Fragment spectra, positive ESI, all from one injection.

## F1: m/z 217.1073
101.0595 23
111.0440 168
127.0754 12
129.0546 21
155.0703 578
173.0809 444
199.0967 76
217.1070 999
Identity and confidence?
Formula candidates: C10H17O5+ (100% of fragment height). Top candidate: [M+H]+ of C10H16O5. Assuming C10H17O5+: peaks explained: 199.0967 C10H15O4+, 173.0809 C8H13O4+, 155.0703 C8H11O3+, 111.0440 C6H7O2+, 101.0595 C5H9O2+. Neutral losses: H2O to 199.0967. Observed at 168 s.

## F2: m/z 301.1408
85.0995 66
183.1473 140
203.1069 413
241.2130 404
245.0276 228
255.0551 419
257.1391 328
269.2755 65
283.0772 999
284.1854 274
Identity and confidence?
Ion formula C16H22NaO4+; adduct and structure open. This ion alone may not settle the call. Observed at 171 s.

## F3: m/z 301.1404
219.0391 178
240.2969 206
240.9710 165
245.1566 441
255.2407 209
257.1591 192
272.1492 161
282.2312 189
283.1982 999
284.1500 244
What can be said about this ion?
Ion formula C16H22NaO4+; adduct and structure open. This ion alone may not settle the call. Observed at 196 s.

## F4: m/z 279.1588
129.0546 39
149.0231 999 C8H5O3+
279.1553 28
Identity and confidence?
Likely formula C16H22O4 ([M+H]+, ion C16H23O4+). Observed at 199 s.
Chance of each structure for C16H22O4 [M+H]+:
- Dibutyl phthalate, CCCCOC(=O)c1ccccc1C(=O)OCCCC (27%)
- Diisobutyl phthalate, CC(C)COC(=O)c1ccccc1C(=O)OCC(C)C (5%)
- Octyl hydrogen phthalate, CCCCCCCCOC(=O)c1ccccc1C(=O)O (5%)
- none of these (63%)

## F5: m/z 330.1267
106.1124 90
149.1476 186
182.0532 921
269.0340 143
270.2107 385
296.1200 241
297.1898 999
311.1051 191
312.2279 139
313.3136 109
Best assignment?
Ion formula C17H20N3O2S+; adduct and structure open. This scan alone may not settle the call. Much of the strong signal is not assigned to this ion. Observed at 200 s.

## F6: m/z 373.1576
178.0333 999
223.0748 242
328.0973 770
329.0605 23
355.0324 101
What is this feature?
[M+H]+ of C20H24N2O3S, probably Desacetyldiltiazem, COc1ccc(C2Sc3ccccc3N(CCN(C)C)C(=O)C2O)cc1. Observed at 210 s.

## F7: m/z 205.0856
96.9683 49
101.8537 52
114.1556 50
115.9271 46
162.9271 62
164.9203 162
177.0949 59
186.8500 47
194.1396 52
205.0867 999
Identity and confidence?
Ion formula probably C12H13O3+. This scan alone may not settle the call. Observed at 217 s.

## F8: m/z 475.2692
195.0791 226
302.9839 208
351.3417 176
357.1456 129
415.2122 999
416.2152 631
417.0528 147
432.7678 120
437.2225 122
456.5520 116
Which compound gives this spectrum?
Likely formula C28H34N4O3 ([M+H]+, ion C28H35N4O3+). Observed at 222 s.

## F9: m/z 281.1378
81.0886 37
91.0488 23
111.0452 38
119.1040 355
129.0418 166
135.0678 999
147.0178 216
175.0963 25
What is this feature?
Ion formula C15H21O5+; adduct and structure open. This scan alone may not settle the call. Much of the strong signal is not assigned to this ion. Observed at 247 s.

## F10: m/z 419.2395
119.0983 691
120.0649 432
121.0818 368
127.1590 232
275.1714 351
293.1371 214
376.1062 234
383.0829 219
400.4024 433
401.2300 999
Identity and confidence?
Ion formula probably C22H36NaO6+. Observed at 259 s.

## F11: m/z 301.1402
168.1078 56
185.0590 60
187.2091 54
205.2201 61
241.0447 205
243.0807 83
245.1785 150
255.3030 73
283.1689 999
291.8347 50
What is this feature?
Ion formula probably C16H22NaO4+. This scan alone may not settle the call. Observed at 261 s.

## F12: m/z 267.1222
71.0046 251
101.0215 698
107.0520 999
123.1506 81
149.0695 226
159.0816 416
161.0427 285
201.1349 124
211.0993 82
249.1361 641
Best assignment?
Ion formula probably C14H19O5+. This spectrum alone may not be enough to confirm it. Much of the strong signal is not assigned to this ion. Observed at 262 s.

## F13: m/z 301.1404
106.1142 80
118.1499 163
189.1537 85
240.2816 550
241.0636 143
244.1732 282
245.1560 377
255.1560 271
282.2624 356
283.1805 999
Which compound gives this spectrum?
Ion formula probably C16H22NaO4+. Observed at 282 s.

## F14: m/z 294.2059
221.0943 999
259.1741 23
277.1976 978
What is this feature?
Ion formula C17H28NO3+; adduct and structure open. This scan alone may not settle the call. Much of the strong signal is not assigned to this ion. Observed at 295 s.

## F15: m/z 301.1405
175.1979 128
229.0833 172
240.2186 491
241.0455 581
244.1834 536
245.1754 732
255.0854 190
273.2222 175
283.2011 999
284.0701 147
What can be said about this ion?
Ion formula probably C16H22NaO4+. This ion alone may not settle the call. Observed at 308 s.

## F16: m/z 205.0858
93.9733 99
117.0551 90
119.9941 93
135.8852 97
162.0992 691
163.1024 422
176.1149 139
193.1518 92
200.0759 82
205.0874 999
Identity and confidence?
Ion formula probably C12H13O3+. This scan alone may not settle the call. Observed at 310 s.

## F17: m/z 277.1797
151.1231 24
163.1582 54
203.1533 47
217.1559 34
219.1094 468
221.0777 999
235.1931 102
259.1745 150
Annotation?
Ion formula C17H25O3+; adduct and structure open. This scan alone may not settle the call. Much of the strong signal is not assigned to this ion. Observed at 313 s.

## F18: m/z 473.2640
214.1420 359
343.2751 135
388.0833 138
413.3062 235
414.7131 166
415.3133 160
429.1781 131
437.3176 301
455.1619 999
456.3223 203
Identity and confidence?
Ion formula probably C26H37N2O6+. This scan alone may not settle the call. Much of the strong signal is not assigned to this ion. Observed at 326 s.

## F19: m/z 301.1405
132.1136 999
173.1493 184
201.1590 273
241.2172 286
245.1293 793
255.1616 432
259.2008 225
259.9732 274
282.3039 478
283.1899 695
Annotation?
Ion formula probably C16H22NaO4+. This scan alone may not settle the call. Observed at 335 s.

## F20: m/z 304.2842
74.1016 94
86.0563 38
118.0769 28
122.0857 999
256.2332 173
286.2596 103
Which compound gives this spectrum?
Ion formula probably C17H38NO3+. This scan alone may not settle the call. Much of the strong signal is not assigned to this ion. Observed at 340 s.

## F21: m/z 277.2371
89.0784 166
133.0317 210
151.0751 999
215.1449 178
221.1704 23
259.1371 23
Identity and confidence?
Ion formula C15H33O4+; adduct and structure open. This scan alone may not settle the call. Observed at 342 s.

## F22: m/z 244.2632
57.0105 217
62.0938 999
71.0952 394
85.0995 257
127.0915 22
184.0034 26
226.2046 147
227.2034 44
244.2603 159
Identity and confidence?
Ion formula probably C15H34NO+. This scan alone may not settle the call. Much of the strong signal is not assigned to this ion. Observed at 344 s.

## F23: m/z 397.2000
95.0488 112 C6H7O+
101.0231 212 C4H5O3+
107.0854 185 C8H11+
119.0855 693 C9H11+
129.0547 119 C6H9O3+
133.0648 434 C9H9O+
135.0804 999 C9H11O+
149.0961 129 C10H13O+
207.1016 687 C12H15O3+
263.1278 110 C15H19O4+
What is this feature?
Ion formula probably C24H29O5+. Observed at 352 s.
Chance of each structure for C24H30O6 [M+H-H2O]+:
- Dimethyldibenzylidene sorbitol, Cc1ccc(C2OC3COC(c4ccc(C)c(C)c4)OC3C(C(O)CO)O2)cc1C (10%)
- Cc1cc(C)cc(C2OC3COC(c4cc(C)cc(C)c4)OC3C(C(O)CO)O2)c1 (3%)
- none of these (87%)

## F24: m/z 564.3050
104.1066 376 C5H14NO+
146.9816 104 C2H5NaO4P+
359.2580 23
381.2396 36
505.2320 999 C25H39NaO7P+
564.3113 28 C28H48NNaO7P+ precursor
Which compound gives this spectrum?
Likely the lipid LPC 20:5 (C28H48NO7P, [M+Na]+). Observed at 357 s.

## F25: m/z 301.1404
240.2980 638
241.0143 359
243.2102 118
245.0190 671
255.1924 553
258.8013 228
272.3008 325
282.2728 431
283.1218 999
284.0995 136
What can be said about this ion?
Ion formula C16H22NaO4+; adduct and structure open. This ion alone may not settle the call. Observed at 367 s.

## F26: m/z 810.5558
121.0646 97 C8H9O+
131.0702 112 C6H11O3+
133.0858 999 C6H13O3+
147.0804 120 C10H11O+
165.0910 133 C10H13O2+
175.0964 96 C8H15O4+
177.1120 300 C8H17O4+
247.2056 490 C17H27O+
273.2212 101 C19H29O+
291.2318 815 C19H31O2+
Which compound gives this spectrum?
[M+NH4]+ of C41H76O14; a weak lead is CCCCCCCCCc1ccc(OCCOCCOCCOCCOCCOCCOCCOCCOCCOCCOCCOCCOCCO)cc1 or something close to it. Class: Phenol ethers. Observed at 367 s.
Chance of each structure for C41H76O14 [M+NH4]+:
- CCCCCCCCCc1ccc(OCCOCCOCCOCCOCCOCCOCCOCCOCCOCCOCCOCCOCCO)cc1 (38%)
- CCC(C)CCC(CC)c1ccc(OCCOCCOCCOCCOCCOCCOCCOCCOCCOCCOCCOCCOCCO)cc1 (6%)
- CCCCCCC(C)(C)c1ccc(OCCOCCOCCOCCOCCOCCOCCOCCOCCOCCOCCOCCOCCO)cc1 (5%)
- CCCCCC(C)(CC)c1ccc(OCCOCCOCCOCCOCCOCCOCCOCCOCCOCCOCCOCCOCCO)cc1 (4%)
- none of these (47%)

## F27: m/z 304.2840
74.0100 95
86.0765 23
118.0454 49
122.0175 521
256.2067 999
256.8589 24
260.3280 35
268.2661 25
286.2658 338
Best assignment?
Ion formula probably C17H38NO3+. This scan alone may not settle the call. Much of the strong signal is not assigned to this ion. Observed at 371 s.

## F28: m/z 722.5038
121.0647 193 C8H9O+
131.0704 87 C6H11O3+
133.0859 999 C6H13O3+
147.0805 175 C10H11O+
149.0961 87 C10H13O+
165.0911 195 C10H13O2+
177.1121 238 C8H17O4+
247.2058 690 C17H27O+
273.2215 92 C19H29O+
291.2319 893 C19H31O2+
Identity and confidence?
[M+NH4]+ of C37H68O12; a weak lead is CCCCCCCCCc1ccc(OCCOCCOCCOCCOCCOCCOCCOCCOCCOCCOCCO)cc1 or something close to it. Observed at 372 s.
Chance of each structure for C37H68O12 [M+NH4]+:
- CCCCCCCCCc1ccc(OCCOCCOCCOCCOCCOCCOCCOCCOCCOCCOCCO)cc1 (39%)
- CCCCCCC(C)(C)c1ccc(OCCOCCOCCOCCOCCOCCOCCOCCOCCOCCOCCO)cc1 (5%)
- CCC(C)CCC(CC)c1ccc(OCCOCCOCCOCCOCCOCCOCCOCCOCCOCCOCCO)cc1 (5%)
- CCCCCC(C)(CC)c1ccc(OCCOCCOCCOCCOCCOCCOCCOCCOCCOCCOCCO)cc1 (4%)
- none of these (47%)

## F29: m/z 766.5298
121.0647 120 C8H9O+
131.0702 99 C6H11O3+
133.0858 999 C6H13O3+
147.0805 113 C10H11O+
165.0910 165 C10H13O2+
175.0965 90 C8H15O4+
177.1120 303 C8H17O4+
247.2057 490 C17H27O+
273.2214 102 C19H29O+
291.2318 839 C19H31O2+
Which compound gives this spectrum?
[M+NH4]+ of C39H72O13; a weak lead is CCCCCCCCCc1ccc(OCCOCCOCCOCCOCCOCCOCCOCCOCCOCCOCCOCCO)cc1 or something close to it. Observed at 374 s.
Chance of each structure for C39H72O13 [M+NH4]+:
- CCCCCCCCCc1ccc(OCCOCCOCCOCCOCCOCCOCCOCCOCCOCCOCCOCCO)cc1 (36%)
- CCC(C)CCC(CC)c1ccc(OCCOCCOCCOCCOCCOCCOCCOCCOCCOCCOCCOCCO)cc1 (4%)
- CCCCCCC(C)(C)c1ccc(OCCOCCOCCOCCOCCOCCOCCOCCOCCOCCOCCOCCO)cc1 (3%)
- none of these (57%)

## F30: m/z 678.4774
121.0647 198 C8H9O+
133.0859 999 C6H13O3+
147.0805 151 C10H11O+
149.0961 79 C10H13O+
165.0911 225 C10H13O2+
177.1121 235 C8H17O4+
209.1173 90 C12H17O3+
247.2058 625 C17H27O+
273.2214 93 C19H29O+
291.2320 889 C19H31O2+
What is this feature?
[M+NH4]+ of C35H64O11; a weak lead is CCCCCCCCCc1ccc(OCCOCCOCCOCCOCCOCCOCCOCCOCCOCCO)cc1 or something close to it. Class: Phenol ethers. Observed at 381 s.
Chance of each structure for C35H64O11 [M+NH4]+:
- CCCCCCCCCc1ccc(OCCOCCOCCOCCOCCOCCOCCOCCOCCOCCO)cc1 (34%)
- CC(C)CC(C)CC(C)c1ccc(OCCOCCOCCOCCOCCOCCOCCOCCOCCOCCO)cc1 (6%)
- CCC(C)CCC(CC)c1ccc(OCCOCCOCCOCCOCCOCCOCCOCCOCCOCCO)cc1 (6%)
- CCCCCCC(C)(C)c1ccc(OCCOCCOCCOCCOCCOCCOCCOCCOCCOCCO)cc1 (4%)
- CC(C)CCCCCCc1ccc(OCCOCCOCCOCCOCCOCCOCCOCCOCCOCCO)cc1 (3%)
- none of these (47%)

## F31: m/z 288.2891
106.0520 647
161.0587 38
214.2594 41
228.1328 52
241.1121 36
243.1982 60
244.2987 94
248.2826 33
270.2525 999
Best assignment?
Ion formula probably C17H38NO2+. Observed at 385 s.

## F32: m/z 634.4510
121.0646 286 C8H9O+
133.0859 999 C6H13O3+
147.0804 189 C10H11O+
149.0961 95 C10H13O+
165.0910 327 C10H13O2+
177.1121 221 C8H17O4+
209.1171 113 C12H17O3+
247.2056 649 C17H27O+
273.2213 69 C19H29O+
291.2318 881 C19H31O2+
Identity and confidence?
[M+NH4]+ of C33H60O10; best candidate, uncertain: Nonoxynol-9, CCCCCCCCCc1ccc(OCCOCCOCCOCCOCCOCCOCCOCCOCCO)cc1. Class: Phenol ethers. Observed at 393 s.
Chance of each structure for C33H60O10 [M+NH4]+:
- Nonoxynol-9, CCCCCCCCCc1ccc(OCCOCCOCCOCCOCCOCCOCCOCCOCCO)cc1 (52%)
- CCC(C)CCC(CC)c1ccc(OCCOCCOCCOCCOCCOCCOCCOCCOCCO)cc1 (7%)
- CCC(C)CC(C)(CC)c1ccc(OCCOCCOCCOCCOCCOCCOCCOCCOCCO)cc1 (6%)
- CCCCCCC(C)(C)c1ccc(OCCOCCOCCOCCOCCOCCOCCOCCOCCO)cc1 (5%)
- none of these (30%)

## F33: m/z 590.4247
121.0647 279 C8H9O+
133.0859 999
147.0805 156 C10H11O+
165.0911 366 C10H13O2+
177.1121 246
184.0734 78
209.1172 150 C12H17O3+
247.2057 565 C17H27O+
291.2319 899 C19H31O2+
531.2477 98
What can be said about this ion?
[M+NH4]+ of C31H56O9; a weak lead is CCCCCCCCCc1ccc(OCCOCCOCCOCCOCCOCCOCCOCCO)cc1 or something close to it. Class: Phenol ethers. Observed at 396 s.
Chance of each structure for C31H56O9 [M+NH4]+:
- CCCCCCCCCc1ccc(OCCOCCOCCOCCOCCOCCOCCOCCO)cc1 (40%)
- CCCCCCC(C)(C)c1ccc(OCCOCCOCCOCCOCCOCCOCCOCCO)cc1 (8%)
- CCCCC(CCCC)c1ccc(OCCOCCOCCOCCOCCOCCOCCOCCO)cc1 (4%)
- CCC(C)CCC(CC)c1ccc(OCCOCCOCCOCCOCCOCCOCCOCCO)cc1 (4%)
- none of these (44%)

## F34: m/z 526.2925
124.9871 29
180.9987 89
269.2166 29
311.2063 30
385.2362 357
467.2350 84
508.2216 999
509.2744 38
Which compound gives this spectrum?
Ion formula probably C27H45NO7P+. This scan alone may not settle the call. Observed at 400 s.

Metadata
Sample origin: Homo sapiens
Preparation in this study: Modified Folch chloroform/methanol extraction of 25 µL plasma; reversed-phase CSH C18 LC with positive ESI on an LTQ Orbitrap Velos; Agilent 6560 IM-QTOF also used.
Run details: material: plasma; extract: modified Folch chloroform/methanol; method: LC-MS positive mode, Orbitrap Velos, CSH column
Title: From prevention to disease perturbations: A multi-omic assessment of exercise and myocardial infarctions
